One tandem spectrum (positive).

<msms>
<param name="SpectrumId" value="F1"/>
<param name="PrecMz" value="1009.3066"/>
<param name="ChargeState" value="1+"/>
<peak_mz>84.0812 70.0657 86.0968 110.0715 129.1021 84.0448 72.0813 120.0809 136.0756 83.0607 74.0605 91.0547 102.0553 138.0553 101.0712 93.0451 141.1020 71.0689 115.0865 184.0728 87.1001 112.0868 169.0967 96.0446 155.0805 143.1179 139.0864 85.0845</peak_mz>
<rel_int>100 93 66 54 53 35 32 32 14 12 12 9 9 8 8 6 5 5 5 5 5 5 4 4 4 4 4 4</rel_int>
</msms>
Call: Low-mass fragments fit 138.0553 C7H8NO2+, 120.0809 C8H10N+, 110.0715 C5H8N3+, 102.0553 C4H8NO2+, 101.0712 C4H9N2O+, 93.0451 C5H5N2+, 91.0547 C7H7+, 86.0968 C5H12N+, 84.0812 C5H10N+, 84.0448 C4H6NO+, 83.0607 C4H7N2+, 74.0605 C3H8NO+, 72.0813 C4H10N+, 70.0657 C4H8N+. Elutes at 6.1 min.

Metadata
Source: Mus musculus
Instrument: Q Exactive
Preparation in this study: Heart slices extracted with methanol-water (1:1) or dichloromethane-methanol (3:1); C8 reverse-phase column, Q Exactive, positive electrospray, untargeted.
Method: C8 column, positive mode, Q Exactive
Material: heart slices
Extract: methanol-water (1:1)
Latitude and longitude as deposited: 35.19 N, 97.44 W
Study: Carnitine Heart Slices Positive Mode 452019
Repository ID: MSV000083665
